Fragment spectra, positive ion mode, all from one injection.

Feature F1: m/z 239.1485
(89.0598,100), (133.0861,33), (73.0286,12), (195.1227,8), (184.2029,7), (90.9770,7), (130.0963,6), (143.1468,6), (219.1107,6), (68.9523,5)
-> [M+H]+ of C10H22O6; probably pentaethylene glycol, OCCOCCOCCOCCOCCO or a near isomer. Eluted at 234 s.
Ranked candidates for C10H22O6 [M+H]+: pentaethylene glycol, OCCOCCOCCOCCOCCO (0.42) | not listed (0.58)

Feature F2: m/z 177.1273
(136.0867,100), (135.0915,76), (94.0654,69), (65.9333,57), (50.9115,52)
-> Ion formula probably C12H17O+. Eluted at 235 s.

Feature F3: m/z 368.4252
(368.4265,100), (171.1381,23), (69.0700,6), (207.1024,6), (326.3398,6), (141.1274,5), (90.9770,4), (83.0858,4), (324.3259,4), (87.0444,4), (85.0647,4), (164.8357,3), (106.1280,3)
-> Fragments with one fitting formula: 141.1274 C9H17O+, 87.0444 C4H7O2+, 85.0647 C5H9O+, 83.0858 C6H11+, 69.0700 C5H9+. No confident formula. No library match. Eluted at 236 s.

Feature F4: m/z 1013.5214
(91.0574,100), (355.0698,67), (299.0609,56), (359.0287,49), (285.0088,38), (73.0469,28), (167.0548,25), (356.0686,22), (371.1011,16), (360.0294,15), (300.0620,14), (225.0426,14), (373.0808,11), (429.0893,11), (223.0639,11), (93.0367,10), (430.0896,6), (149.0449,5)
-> Reads as siloxane background ion. Eluted at 237 s.

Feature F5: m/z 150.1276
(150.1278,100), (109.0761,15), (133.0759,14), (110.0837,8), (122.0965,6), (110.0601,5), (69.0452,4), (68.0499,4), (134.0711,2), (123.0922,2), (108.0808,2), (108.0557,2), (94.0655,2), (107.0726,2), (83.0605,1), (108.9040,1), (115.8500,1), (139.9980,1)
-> Neutral losses: C2H4 to 122.0965, C3H6 to 108.0808, C4H8 to 94.0655. Ion formula C10H16N+; adduct and structure open. Eluted at 240 s.

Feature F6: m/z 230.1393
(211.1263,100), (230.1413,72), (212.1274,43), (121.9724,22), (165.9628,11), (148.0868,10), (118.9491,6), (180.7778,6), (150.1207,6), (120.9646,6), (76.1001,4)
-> Ion formula probably C12H16N5+. This ion alone may not settle the call. Eluted at 244 s.

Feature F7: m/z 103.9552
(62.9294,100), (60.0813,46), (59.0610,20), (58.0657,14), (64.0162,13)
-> No confident formula. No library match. Eluted at 245 s.

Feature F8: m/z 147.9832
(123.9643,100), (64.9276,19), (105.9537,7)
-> Reads as inorganic or metal-containing ion. Eluted at 249 s.

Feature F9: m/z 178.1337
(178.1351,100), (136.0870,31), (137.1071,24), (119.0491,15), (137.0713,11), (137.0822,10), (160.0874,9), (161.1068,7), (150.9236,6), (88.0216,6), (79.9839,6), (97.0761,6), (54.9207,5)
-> Neutral losses: NH3 to 161.1068, C3H6 to 136.0870. Ion formula probably C10H16N3+. Eluted at 251 s.

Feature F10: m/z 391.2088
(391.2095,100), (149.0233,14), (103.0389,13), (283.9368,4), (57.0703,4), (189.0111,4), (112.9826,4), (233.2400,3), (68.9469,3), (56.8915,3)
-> Ion formula probably C20H32NaO6+. Eluted at 252 s.

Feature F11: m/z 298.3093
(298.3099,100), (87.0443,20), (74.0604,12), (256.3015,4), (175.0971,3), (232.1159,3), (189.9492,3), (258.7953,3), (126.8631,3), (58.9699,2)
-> Fragments with one fitting formula: 87.0443 C4H7O2+, 74.0604 C3H8NO+. No confident formula. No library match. Eluted at 254 s.

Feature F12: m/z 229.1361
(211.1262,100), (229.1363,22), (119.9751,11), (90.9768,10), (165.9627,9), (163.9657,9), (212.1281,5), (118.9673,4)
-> Neutral losses: H2O to 211.1262. Tentative formulas, best first: C11H21N2OS+, score 0.19. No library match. Eluted at 256 s.

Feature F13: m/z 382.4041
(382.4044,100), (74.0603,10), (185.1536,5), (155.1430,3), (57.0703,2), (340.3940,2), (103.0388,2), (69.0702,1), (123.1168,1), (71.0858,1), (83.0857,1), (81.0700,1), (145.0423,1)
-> Neutral losses: C2H2O to 340.3940. Ion C25H52NO+, likely [M+H]+ of C25H51NO; structure open. Eluted at 263 s.

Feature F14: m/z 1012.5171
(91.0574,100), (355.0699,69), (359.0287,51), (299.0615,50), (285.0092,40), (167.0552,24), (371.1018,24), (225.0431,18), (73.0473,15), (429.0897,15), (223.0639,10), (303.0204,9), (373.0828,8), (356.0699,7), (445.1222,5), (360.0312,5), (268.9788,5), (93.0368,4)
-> Reads as siloxane background ion. Eluted at 268 s.

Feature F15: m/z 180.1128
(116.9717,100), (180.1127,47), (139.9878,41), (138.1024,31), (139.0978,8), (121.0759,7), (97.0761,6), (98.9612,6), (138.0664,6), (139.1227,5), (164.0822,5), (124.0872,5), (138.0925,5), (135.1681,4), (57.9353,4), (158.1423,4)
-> Neutral losses: C2H2O to 138.1024. Ion C9H14N3O+, likely [M+H]+ of C9H13N3O; structure open. Eluted at 271 s.

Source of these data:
Mass spectrometer: Q Exactive
Study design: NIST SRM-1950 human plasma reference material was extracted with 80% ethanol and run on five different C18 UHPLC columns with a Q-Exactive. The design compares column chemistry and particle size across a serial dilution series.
Method: Kinetex 1.3 um C18
Run type: blank
Study: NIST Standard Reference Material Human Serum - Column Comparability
Keywords: GNPS, NIST, Serum, Chromatography
